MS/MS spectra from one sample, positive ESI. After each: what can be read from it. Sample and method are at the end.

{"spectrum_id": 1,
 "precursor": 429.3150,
 "ions": {"116.054": 88, "130.050": [88, "C5H8NO3+"], "184.073": 106, "268.300": [367, "C18H38N+"], "269.301": 72, "280.296": 47, "283.249": 62, "309.275": 332, "310.287": 100, "311.259": [127, "C19H35O3+"], "311.296": [750, "C20H39O2+"], "312.299": 163, "326.292": 1000, "327.298": 143, "328.287": 62, "412.281": 80, "413.298": 51, "429.312": [405, "C23H45N2O3S+ precursor"]}}
-> Ion C23H45N2O3S+, likely [M+H]+ of C23H44N2O3S; structure open. Class: Carboxylic acids and derivatives. This scan alone may not settle the call. (p = 0.71). Observed at 9.1 min.
Ranked candidates for C23H44N2O3S [M+H]+: CCCCCCCCCCCCCCCCCC1NC(C(=O)NCC(=O)O)CS1 (in silico) (0.08); CCCCCCCCC=CCCCCCCCCNC(CS)C(=O)NCC(=O)O (in silico) (0.05); something else (0.87)

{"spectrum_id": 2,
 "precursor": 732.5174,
 "ions": {"121.101": [80, "C9H13+"], "135.117": [101, "C10H15+"], "149.131": 78, "180.139": [63, "C11H18NO+"], "184.074": 450, "266.283": [121, "C18H36N+"], "279.268": [249, "C19H35O+"], "334.140": [148, "C14H25NO6P+"], "335.258": [595, "C21H35O3+"], "336.261": 166, "339.290": [177, "C21H39O3+"], "353.304": [130, "C22H41O3+"], "364.260": [196, "C18H39NO4P+"], "367.321": [1000, "C23H43O3+"], "368.324": 240, "438.298": [88, "C21H45NO6P+"], "557.496": [77, "C37H65O3+"], "589.555": 107}}
-> Likely the lipid PS O-33:2 (C39H74NO9P, [M+H]+). (p = 0.85). Observed at 9.7 min.

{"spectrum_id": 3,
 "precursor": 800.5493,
 "ions": {"184.073": 1000, "185.077": 58, "224.105": 24, "341.305": [133, "C21H41O3+"], "342.309": 24, "559.437": 34, "625.518": 145, "626.523": 64, "682.443": 29, "766.567": 24, "782.571": 22, "798.563": 25}}
-> Best ion formula, uncertain: C43H79NO10P+. (p = 0.59). Observed at 10.1 min.

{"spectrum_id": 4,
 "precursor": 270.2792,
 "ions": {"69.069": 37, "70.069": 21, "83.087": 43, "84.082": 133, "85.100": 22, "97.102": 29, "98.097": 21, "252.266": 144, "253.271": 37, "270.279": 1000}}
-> The ion is C17H36NO+. This scan alone may not settle the call. Observed at 9.5 min.

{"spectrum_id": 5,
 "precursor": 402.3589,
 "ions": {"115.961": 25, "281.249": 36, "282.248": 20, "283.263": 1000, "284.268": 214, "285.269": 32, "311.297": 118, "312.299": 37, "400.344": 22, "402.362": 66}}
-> Precursor loses C3H9NO2 to 311.297. Tentative formulas, best first: C23H48NO4+ 0.52. Observed at 10.5 min.

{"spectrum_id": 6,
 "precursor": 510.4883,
 "ions": {"109.104": 35, "224.237": [87, "C15H30N+"], "236.238": [1000, "C16H30N+"], "237.242": 234, "250.251": 66, "252.266": 93, "254.246": 168, "264.269": [750, "C18H34N+"], "265.272": 159, "266.275": 38, "282.275": 65, "492.477": [69, "C32H62NO2+ (H2O lost)"], "507.332": 66, "508.336": 49, "508.548": 36, "508.584": 60}}
-> A weak lead: Cer 32:1;O2, C32H63NO3, [M+H]+. This scan alone may not settle the call. (p = 0.65). Observed at 10.8 min.

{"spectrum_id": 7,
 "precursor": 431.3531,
 "ions": {"137.059": 45, "151.078": 49, "165.090": 82, "166.093": 27, "167.069": 104, "168.075": 37, "175.078": 29, "193.088": 26, "309.281": [260, "C20H37O2+"], "310.283": 68, "311.295": [1000, "C20H39O2+"], "312.299": 225, "428.376": 44, "429.313": 106, "429.372": 26}}
-> Best ion formula, uncertain: C28H47O3+. This scan alone may not settle the call. (p = 0.70). Observed at 10.7 min.
Ranked candidates for C28H46O3 [M+H]+: CC1=C(C)C2=C(CCC(C)(CCCC(C)CCCC(C)CCCC(C)C)O2)C(=O)C1=O (0.07); CC(=CCC1=C(O)C(C)=C(C)C(=O)C1=O)CCCC(C)CCCC(C)CCCC(C)C (0.04); Cc1c(O)cc2c(c1C)OC(C)(CCCC(C)CCCC(C)CCCC(C)C)CC2=O (0.03); something else (0.86)

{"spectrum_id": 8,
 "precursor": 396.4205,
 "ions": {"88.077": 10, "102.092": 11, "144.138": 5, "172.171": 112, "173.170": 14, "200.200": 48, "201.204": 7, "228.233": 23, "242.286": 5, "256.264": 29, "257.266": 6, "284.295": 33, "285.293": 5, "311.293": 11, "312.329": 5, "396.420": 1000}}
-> Best ion formula, uncertain: C26H54NO+. This scan alone may not settle the call. Observed at 10.9 min.

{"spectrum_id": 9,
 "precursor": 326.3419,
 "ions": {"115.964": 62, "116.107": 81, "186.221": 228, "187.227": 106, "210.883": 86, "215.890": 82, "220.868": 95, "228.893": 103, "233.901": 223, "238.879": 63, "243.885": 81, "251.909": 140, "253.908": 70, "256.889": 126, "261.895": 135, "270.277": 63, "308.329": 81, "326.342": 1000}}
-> Best ion formula, uncertain: C21H44NO+. Observed at 10.4 min.

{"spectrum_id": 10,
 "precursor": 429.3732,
 "ions": {"149.097": [56, "C10H13O+"], "163.110": 73, "165.091": [689, "C10H13O2+"], "166.093": 83, "177.092": [164, "C11H13O2+"], "177.126": 38, "178.096": 37, "191.106": [114, "C12H15O2+"], "201.134": 43, "205.121": 89, "215.144": 37, "219.138": [124, "C14H19O2+"], "303.232": [43, "C20H31O2+"], "309.280": [305, "C20H37O2+"], "310.282": 78, "311.294": [1000, "C20H39O2+"], "312.298": 216, "429.378": [107, "C29H49O2+ precursor"]}}
-> The ion is C29H49O2+. Class: Prenol lipids. This scan alone may not settle the call. (p = 0.93). Observed at 10.6 min.
Ranked candidates for C29H48O2 [M+H]+: C=C(C)CCCC(C)CCCC(C)CCCC1(C)CCc2c(C)c(O)c(C)c(C)c2O1 (0.30); C=C(C)C(CCC(C)CCCC(C)C)CCC1(C)CCc2c(C)c(O)c(C)c(C)c2O1 (0.03); something else (0.67)

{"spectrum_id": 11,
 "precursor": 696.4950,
 "ions": {"147.116": [52, "C11H15+"], "166.100": 72, "184.073": 1000, "264.268": [280, "C18H34N+"], "309.279": [83, "C20H37O2+"], "310.274": [58, "C19H36NO2+"], "311.294": [486, "C20H39O2+"], "312.296": 142, "335.261": [217, "C24H33N+•"], "336.231": 127, "337.275": [70, "C21H37O3+"], "361.277": [233, "C26H35N+•"], "362.249": [63, "C25H32NO+"], "362.279": 70, "555.482": 81, "693.511": 66, "694.624": 72, "696.504": [56, "C39H71NO7P+ precursor"]}}
-> Best ion formula, uncertain: C39H71NO7P+. Class: Glycerophospholipids. (p = 0.85). Observed at 10.5 min.

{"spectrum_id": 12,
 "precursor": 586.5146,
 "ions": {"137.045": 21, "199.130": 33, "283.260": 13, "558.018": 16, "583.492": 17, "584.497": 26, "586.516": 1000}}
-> The ion is C36H69NNaO3+. Another ion of the same compound would help confirm this. Observed at 11.5 min.

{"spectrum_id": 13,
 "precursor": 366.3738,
 "ions": {"83.086": [389, "C6H11+"], "95.087": 313, "97.065": [163, "C6H9O+"], "97.101": [407, "C7H13+"], "107.086": [224, "C8H11+"], "109.101": [216, "C8H13+"], "111.080": [188, "C7H11O+"], "111.117": [217, "C8H15+"], "121.101": [500, "C9H13+"], "125.092": 157, "128.107": [162, "C7H14NO+"], "135.116": [145, "C10H15+"], "144.138": [1000, "C8H18NO+"], "149.131": 218, "163.148": [292, "C12H19+"], "256.269": 173, "349.348": [227, "C24H45O+ (NH3 lost)"], "366.374": [420, "C24H48NO+ precursor"]}}
-> The ion is C24H48NO+. (p = 0.95). Observed at 10.3 min.

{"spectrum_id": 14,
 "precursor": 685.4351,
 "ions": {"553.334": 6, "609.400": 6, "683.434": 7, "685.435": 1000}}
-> Best ion formula, uncertain: C42H63NaO4P+. Another ion of the same compound would help confirm this. Observed at 11.8 min.

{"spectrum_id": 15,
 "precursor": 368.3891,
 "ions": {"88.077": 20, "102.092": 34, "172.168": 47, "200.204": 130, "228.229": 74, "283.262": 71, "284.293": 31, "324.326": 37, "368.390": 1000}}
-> Ion C24H50NO+, likely [M+H]+ of C24H49NO; structure open. Observed at 10.3 min.

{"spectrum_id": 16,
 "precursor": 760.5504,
 "ions": {"135.116": 46, "180.140": 47, "184.073": 1000, "185.075": 63, "261.221": [51, "C18H29O+"], "294.315": [67, "C20H40N+"], "307.300": [164, "C21H39O+"], "334.142": 61, "335.258": [747, "C21H35O3+"], "336.261": 187, "351.253": [118, "C21H35O4+"], "374.173": 74, "392.293": 147, "585.524": [108, "C39H69O3+"], "586.528": 46, "617.514": [72, "C39H69O5+"], "742.570": 53, "756.994": 52}}
-> A weak lead: PS O-35:2, C41H78NO9P, [M+H]+. This scan alone may not settle the call. (p = 0.56). Observed at 10.3 min.

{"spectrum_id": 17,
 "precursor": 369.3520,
 "ions": {"95.086": [275, "C7H11+"], "105.070": [129, "C8H9+"], "107.085": [180, "C8H11+"], "109.102": [261, "C8H13+"], "119.086": [186, "C9H11+"], "121.101": [177, "C9H13+"], "123.117": [131, "C9H15+"], "133.101": [408, "C10H13+"], "135.117": [425, "C10H15+"], "147.116": [1000, "C11H15+"], "149.132": [337, "C11H17+"], "161.131": 770, "175.149": 220, "201.168": 191, "215.179": [307, "C16H23+"], "259.246": 133, "283.267": 125, "369.353": [555, "C27H45+ precursor"]}}
-> Tentatively Cholesterol, CC(C)CCCC(C)C1CCC2C3CC=C4CC(O)CCC4(C)C3CCC12C (C27H46O, [M+H-H2O]+). Class: Steroids and steroid derivatives. (p = 0.59). Observed at 11.0 min.
Ranked candidates for C27H46O [M+H-H2O]+: Cholesterol, CC(C)CCCC(C)C1CCC2C3CC=C4CC(O)CCC4(C)C3CCC12C (0.59); something else (0.41)

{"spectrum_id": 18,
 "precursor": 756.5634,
 "ions": {"109.103": 34, "179.143": 29, "184.073": 1000, "185.076": 48, "277.215": 54, "307.301": [78, "C21H39O+"], "335.258": [324, "C21H35O3+"], "336.264": 46, "351.252": 55, "365.305": [49, "C23H41O3+"], "374.170": 44, "392.294": 70, "393.336": [79, "C25H45O3+"], "585.526": 60, "601.520": 34, "617.518": 143, "618.519": 45, "726.544": 28}}
-> A weak lead: SM 36:5;O3, C41H75N2O7P, [M+NH4]+. (p = 0.59). Observed at 10.3 min.

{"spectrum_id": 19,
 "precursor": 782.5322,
 "ions": {"164.008": 46, "184.073": 1000, "185.076": 62, "204.038": 32, "307.300": [53, "C21H39O+"], "341.305": 34, "359.257": [131, "C23H35O3+"], "389.305": [46, "C25H41O3+"], "391.321": [267, "C25H43O3+"], "392.298": 77, "392.320": 84, "623.497": 30, "625.517": 35, "641.511": 81, "641.581": 43, "642.513": 38, "694.444": [98, "C38H65NO8P+ (C5H12O lost)"], "695.447": 36}}
-> Best ion formula, uncertain: C43H77NO9P+. Class: Glycerophospholipids. (p = 0.79). Observed at 10.3 min.

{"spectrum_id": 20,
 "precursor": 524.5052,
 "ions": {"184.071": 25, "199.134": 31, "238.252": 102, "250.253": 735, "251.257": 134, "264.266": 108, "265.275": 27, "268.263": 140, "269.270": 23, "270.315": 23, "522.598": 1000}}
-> The ion is C33H66NO3+. Observed at 11.1 min.

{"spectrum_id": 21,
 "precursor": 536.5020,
 "ions": {"250.253": [118, "C17H32N+"], "262.253": [1000, "C18H32N+"], "263.256": 199, "264.268": 39, "280.263": [206, "C18H34NO+"], "281.265": 33, "282.280": [75, "C18H36NO+"], "336.802": 32, "518.486": 23}}
-> A weak lead: Cer 34:2;O2, C34H65NO3, [M+H]+. (p = 0.54). Observed at 10.9 min.

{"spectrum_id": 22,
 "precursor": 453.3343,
 "ions": {"187.037": [1000, "C9H8NaO3+"], "188.043": 147, "205.049": 64, "453.335": [167, "C28H46NaO3+ precursor"]}}
-> Best ion formula, uncertain: C28H46NaO3+. (p = 0.58). Observed at 10.7 min.
Ranked candidates for C28H46O3 [M+Na]+: Cc1c(O)cc2c(c1C=O)OC(C)(CCCC(C)CCCC(C)CCCC(C)C)CC2 (0.11); Cc1cc(O)c(C=O)c2c1OC(C)(CCCC(C)CCCC(C)CCCC(C)C)CC2 (0.10); CC(=O)c1c(O)ccc2c1OC(C)(CCCC(C)CCCC(C)CCCC(C)C)CC2 (0.06); CC(=O)c1cc2c(cc1O)OC(C)(CCCC(C)CCCC(C)CCCC(C)C)CC2 (0.04); something else (0.69)

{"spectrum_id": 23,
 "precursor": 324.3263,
 "ions": {"72.046": 40, "95.083": 13, "306.315": [184, "C21H40N+ (H2O lost)"], "307.318": 31, "322.312": 16, "324.326": [1000, "C21H42NO+ precursor"]}}
-> Ion C21H42NO+, likely [M+H]+ of C21H41NO; structure open. (p = 0.76). Observed at 9.6 min.

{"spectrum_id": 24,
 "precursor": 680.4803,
 "ions": {"439.204": [172, "C26H32O4P+"], "440.206": 57, "495.266": [786, "C30H40O4P+"], "496.269": 237, "497.271": 43, "551.328": [1000, "C34H48O4P+"], "552.332": 376, "553.333": 60, "607.391": [896, "C38H56O4P+ (C4H11N lost)"], "608.394": 354, "609.398": 90, "663.453": [642, "C42H64O4P+ (NH3 lost)"], "664.455": 284, "665.461": 62}}
-> [M+NH4]+ of C42H63O4P, probably Tris(2,4-di-tert-butylphenyl)phosphate, CC(C)(C)c1ccc(OP(=O)(Oc2ccc(C(C)(C)C)cc2C(C)(C)C)Oc2ccc(C(C)(C)C)cc2C(C)(C)C)c(C(C)(C)C)c1. Class: Organic phosphoric acids and derivatives. (p = 0.80). Observed at 11.8 min.
Ranked candidates for C42H63O4P [M+NH4]+: Tris(2,4-di-tert-butylphenyl)phosphate, CC(C)(C)c1ccc(OP(=O)(Oc2ccc(C(C)(C)C)cc2C(C)(C)C)Oc2ccc(C(C)(C)C)cc2C(C)(C)C)c(C(C)(C)C)c1 (0.80); something else (0.20)

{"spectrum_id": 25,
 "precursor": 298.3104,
 "ions": {"70.065": [12, "C4H8N+"], "84.083": 16, "102.092": [55, "C5H12NO+"], "116.108": [13, "C6H14NO+"], "130.123": [13, "C7H16NO+"], "256.263": [280, "C16H34NO+ (C3H6 lost)"], "257.265": 55, "298.311": [1000, "C19H40NO+ precursor"]}}
-> Ion C19H40NO+, likely [M+H]+ of C19H39NO; structure open. (p = 0.86). Observed at 9.3 min.

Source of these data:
Source given for the study: food metagenome
Instrument: maXis
Study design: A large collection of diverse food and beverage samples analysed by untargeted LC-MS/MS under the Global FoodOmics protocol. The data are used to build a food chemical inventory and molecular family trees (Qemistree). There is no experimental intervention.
This injection: material: ground bison
Data set: GFOP - subsets - Qemistree
